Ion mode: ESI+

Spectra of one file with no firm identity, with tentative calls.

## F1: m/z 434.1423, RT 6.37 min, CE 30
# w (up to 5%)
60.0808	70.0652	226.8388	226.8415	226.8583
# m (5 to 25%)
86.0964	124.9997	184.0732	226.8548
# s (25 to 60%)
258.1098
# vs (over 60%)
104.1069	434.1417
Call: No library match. Tentative formulas, best first: C14H29NO12P+ (80% of fragment height); C19H25NNaO9+ (80% of fragment height). Under C14H29NO12P+: assigned ions: 258.1098 C8H21NO6P+, 184.0732 C5H15NO4P+, 124.9997 C2H6O4P+, 104.1069 C5H14NO+, 86.0964 C5H12N+. Losses from the precursor: C6H8O6 to 258.1098.

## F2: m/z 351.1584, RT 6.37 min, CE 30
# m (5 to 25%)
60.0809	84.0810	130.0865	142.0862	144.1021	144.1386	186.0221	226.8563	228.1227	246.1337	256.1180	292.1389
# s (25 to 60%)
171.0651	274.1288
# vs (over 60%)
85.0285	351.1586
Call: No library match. Tentative formulas, best first: C14H27N2O6S+ (88% of fragment height). If right, neutral C14H26N2O6S, [M+H]+. Under C14H27N2O6S+: fragment formulas: 274.1288 C12H20NO6+, 256.1180 C12H18NO5+, 246.1337 C11H20NO5+, 228.1227 C11H18NO4+, 186.0221 C7H8NO3S+, 171.0651 C8H11O4+, 144.1386 C8H18NO+, 144.1021 C7H14NO2+, 142.0862 C7H12NO2+, 130.0865 C6H12NO2+, 85.0285 C4H5O2+, 84.0810 C5H10N+, 60.0809 C3H10N+.

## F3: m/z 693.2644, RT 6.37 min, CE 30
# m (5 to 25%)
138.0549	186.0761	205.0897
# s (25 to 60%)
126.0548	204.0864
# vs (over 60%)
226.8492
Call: The ion is C26H46NO20+. The selected precursor is its M+1 isotope peak.

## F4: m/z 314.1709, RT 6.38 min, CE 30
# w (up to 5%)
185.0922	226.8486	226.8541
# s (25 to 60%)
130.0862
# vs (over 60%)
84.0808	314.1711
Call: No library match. Tentative formulas, best first: C14H24N3O5+ (79% of fragment height). If right, neutral C14H23N3O5, [M+H]+. Under C14H24N3O5+: assigned ions: 185.0922 C8H13N2O3+, 130.0862 C6H12NO2+, 84.0808 C5H10N+.

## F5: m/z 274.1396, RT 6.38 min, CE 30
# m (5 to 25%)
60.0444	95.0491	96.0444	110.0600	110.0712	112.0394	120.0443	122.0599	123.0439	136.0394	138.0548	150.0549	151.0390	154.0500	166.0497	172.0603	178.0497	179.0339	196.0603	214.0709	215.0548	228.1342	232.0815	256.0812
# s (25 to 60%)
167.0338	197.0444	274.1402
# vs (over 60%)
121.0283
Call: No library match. No confident formula. Losses from the precursor: CH2O2 to 228.1342. Small ions: 172.0603 C7H10NO4+, 154.0500 C7H8NO3+, 138.0548 C7H8NO2+, 123.0439 C7H7O2+, 122.0599 C7H8NO+, 112.0394 C5H6NO2+, 110.0712 C5H8N3+, 110.0600 C6H8NO+, 96.0444 C5H6NO+, 95.0491 C6H7O+, 60.0444 C2H6NO+.

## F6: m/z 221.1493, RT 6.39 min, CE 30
# m (5 to 25%)
58.0652 [C3H8N+ (loss of C6H13NO4)]	60.0445 [C2H6NO+ (loss of C7H15NO3)]	60.0809 [C3H10N+ (loss of C6H11NO4)]	74.0237 [C2H4NO2+ (loss of C7H17NO2)]	98.0600 [C5H8NO+ (loss of C4H13NO3)]	106.0500 [C3H8NO3+ (loss of C6H13NO)]	116.0706 [C5H10NO2+ (loss of C4H11NO2)]	144.0654 [C6H10NO3+ (loss of C3H11NO)]	146.1177 [C7H16NO2+ (loss of C2H5NO2)]	162.0760 [C6H12NO4+ (loss of C3H9N)]	204.0877
# vs (over 60%)
221.1496 [C9H21N2O4+ (precursor)]
Call: Ion formula probably C9H21N2O4+.

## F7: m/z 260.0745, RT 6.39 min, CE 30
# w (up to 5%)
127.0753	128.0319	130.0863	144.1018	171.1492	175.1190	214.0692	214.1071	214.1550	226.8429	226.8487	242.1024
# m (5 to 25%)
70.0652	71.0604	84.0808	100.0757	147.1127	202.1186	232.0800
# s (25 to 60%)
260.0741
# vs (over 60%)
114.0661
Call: The ion is C13H11N2O4+. The selected precursor is its M+1 isotope peak.

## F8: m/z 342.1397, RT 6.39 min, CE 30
# w (up to 5%)
84.0809 [C5H10N+]	85.0283 [C4H5O2+]	97.0284 [C5H5O2+]	132.0114	174.0761 [C7H12NO4+ (loss of C6H8N4O2)]	181.1082 [C8H13N4O+ (loss of C5H7NO5)]	240.0862 [C11H14NO5+ (loss of C2H6N4O)]
# m (5 to 25%)
95.0603 [C5H7N2+]	122.0713 [C6H8N3+]	136.0869 [C7H10N3+]	162.0760 [C6H12NO4+ (loss of C7H8N4O2)]	207.0876 [C9H11N4O2+ (loss of C4H9NO4)]	208.0716 [C9H10N3O3+ (loss of C4H10N2O3)]	211.1441 [C11H19N2O2+ (loss of C2HN3O4)]	226.8451	227.1138 [C9H15N4O3+ (loss of C4H5NO3)]	235.0824 [C10H11N4O3+ (loss of C3H9NO3)]	236.0665 [C10H10N3O4+ (loss of C3H10N2O2)]	253.0930 [C10H13N4O4+ (loss of C3H7NO2)]	288.1077	325.1147 [C13H17N4O6+ (loss of NH3)]
# s (25 to 60%)
110.0713 [C5H8N3+]	156.0768 [C6H10N3O2+ (loss of C7H10N2O4)]	164.0818 [C8H10N3O+ (loss of C5H10N2O5)]	225.0982 [C9H13N4O3+ (loss of C4H7NO3)]	306.1184	324.1296 [C13H18N5O5+ (loss of H2O)]
# vs (over 60%)
342.1403 [C13H20N5O6+ (precursor)]
Call: Ion C13H20N5O6+, likely [M+H]+ of C13H19N5O6; structure open.

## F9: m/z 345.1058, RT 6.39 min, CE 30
# m (5 to 25%)
110.0602 [C6H8NO+]	156.0652 [C7H10NO3+ (loss of C3H12NO6P)]
# s (25 to 60%)
127.0865 [C6H11N2O+]	169.0354	226.8490
# vs (over 60%)
173.0920 [C7H13N2O3+ (loss of C3H9O6P)]	345.1060 [C10H22N2O9P+ (precursor)]
Call: Ion C10H22N2O9P+, likely [M+H]+ of C10H21N2O9P; structure open.
Possible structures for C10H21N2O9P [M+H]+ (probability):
  0.21 NC(CCC(=O)NCCOP(=O)(O)OCC(O)CO)C(=O)O (in silico)
  0.79 something else

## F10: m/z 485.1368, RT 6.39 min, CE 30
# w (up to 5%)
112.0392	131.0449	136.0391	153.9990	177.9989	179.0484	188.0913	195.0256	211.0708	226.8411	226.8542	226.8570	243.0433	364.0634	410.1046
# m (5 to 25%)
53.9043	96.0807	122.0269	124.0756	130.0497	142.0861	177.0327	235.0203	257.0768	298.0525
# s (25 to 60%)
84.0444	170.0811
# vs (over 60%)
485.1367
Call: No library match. Tentative formulas, best first: C16H29N4O9S2+ (93% of fragment height). Small ions: 170.0811 C8H12NO3+, 142.0861 C7H12NO2+, 130.0497 C5H8NO3+, 124.0756 C7H10NO+, 112.0392 C5H6NO2+, 96.0807 C6H10N+, 84.0444 C4H6NO+.

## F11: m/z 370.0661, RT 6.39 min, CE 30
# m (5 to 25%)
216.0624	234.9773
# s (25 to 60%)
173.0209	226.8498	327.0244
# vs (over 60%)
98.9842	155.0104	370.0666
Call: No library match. Tentative formulas, best first: C13H18NNaO8P+ (84% of fragment height).

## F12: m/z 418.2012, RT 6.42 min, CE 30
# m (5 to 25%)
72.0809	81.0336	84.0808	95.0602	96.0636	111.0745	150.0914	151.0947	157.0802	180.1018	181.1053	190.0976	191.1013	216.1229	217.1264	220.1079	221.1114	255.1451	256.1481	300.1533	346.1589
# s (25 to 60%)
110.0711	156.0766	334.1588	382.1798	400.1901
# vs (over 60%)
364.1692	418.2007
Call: Ion formula probably C17H29N4O8+. The selected precursor is its M+1 isotope peak.

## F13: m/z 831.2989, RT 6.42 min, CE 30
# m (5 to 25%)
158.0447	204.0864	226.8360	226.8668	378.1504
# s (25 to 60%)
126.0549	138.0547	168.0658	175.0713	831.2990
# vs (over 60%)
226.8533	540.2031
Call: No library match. No confident formula. Small ions: 168.0658 C8H10NO3+, 158.0447 C6H8NO4+, 138.0547 C7H8NO2+, 126.0549 C6H8NO2+.

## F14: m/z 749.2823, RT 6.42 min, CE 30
# w (up to 5%)
85.0286 [C4H5O2+]	98.0601 [C5H8NO+]	127.0389	222.0970	425.1762 [C16H29N2O11+]
# m (5 to 25%)
84.0445 [C4H6NO+]	96.0445 [C5H6NO+]	144.0655 [C6H10NO3+]	186.0760 [C8H12NO4+]	226.8408	226.8492	226.8527	226.8567	366.1394 [C14H24NO10+]	587.2288 [C22H39N2O16+ (loss of C6H10O5)]	731.2708 [C28H47N2O20+ (loss of H2O)]
# s (25 to 60%)
126.0548 [C6H8NO2+]	168.0654 [C8H10NO3+]	528.1921 [C20H34NO15+]	749.2816 [C28H49N2O21+ (precursor)]
# vs (over 60%)
138.0549 [C7H8NO2+]	204.0865 [C8H14NO5+]
Call: [M+H]+ of C28H48N2O21; a weak lead is CC(=O)NC1C(OC2C(CO)OC(OC3C(O)C(CO)OC(O)C3NC(C)=O)C(O)C2O)OC(CO)C(OC2OC(CO)C(O)C(O)C2O)C1O or something close to it.

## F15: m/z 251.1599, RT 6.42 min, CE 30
# m (5 to 25%)
59.0492 [C3H7O+ (loss of C7H16N2O4)]	195.0651	215.0809	233.0923
# s (25 to 60%)
57.0699 [C4H9+ (loss of C6H14N2O5)]	81.0699 [C6H9+ (loss of C4H14N2O5)]	177.1273	198.1122 [C10H16NO3+ (loss of 2 H2O + NH3)]	216.1231 [C10H18NO4+ (loss of H2O + NH3)]	226.8507
# vs (over 60%)
72.0808 [C4H10N+ (loss of C6H13NO5)]	251.1600 [C10H23N2O5+ (precursor)]
Call: Ion formula probably C10H23N2O5+. Another ion of the same compound would help confirm this.

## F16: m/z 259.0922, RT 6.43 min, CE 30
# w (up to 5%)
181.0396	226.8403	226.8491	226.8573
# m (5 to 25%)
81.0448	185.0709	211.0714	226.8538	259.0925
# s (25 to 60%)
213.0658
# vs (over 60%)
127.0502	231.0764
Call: Ion C10H15N2O6+, likely [M+H]+ of C10H14N2O6; structure open.

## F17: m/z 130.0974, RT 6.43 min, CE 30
# w (up to 5%)
41.0386	71.0492 [C4H7O+ (loss of CH5N3)]	85.0762	112.0757
# m (5 to 25%)
70.0652 [C4H8N+ (loss of CH4N2O)]
# s (25 to 60%)
57.0699 [C4H9+ (loss of CH3N3O)]	74.0965 [C4H12N+ (loss of CN2O)]	84.0445 [C4H6NO+ (loss of CH6N2)]
# vs (over 60%)
84.0809
Call: The ion is C5H12N3O+. May be an in-source fragment.

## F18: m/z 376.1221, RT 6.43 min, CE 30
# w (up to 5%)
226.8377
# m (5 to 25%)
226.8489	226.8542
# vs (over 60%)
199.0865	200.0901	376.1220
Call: Ion formula probably C18H19N2O7+. The selected precursor is its M+1 isotope peak.

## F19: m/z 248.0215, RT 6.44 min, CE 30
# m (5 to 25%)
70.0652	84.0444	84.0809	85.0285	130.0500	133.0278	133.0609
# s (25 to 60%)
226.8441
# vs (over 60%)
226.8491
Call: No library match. No confident formula. Small ions: 130.0500 C5H8NO3+, 85.0285 C4H5O2+, 84.0444 C4H6NO+, 70.0652 C4H8N+.
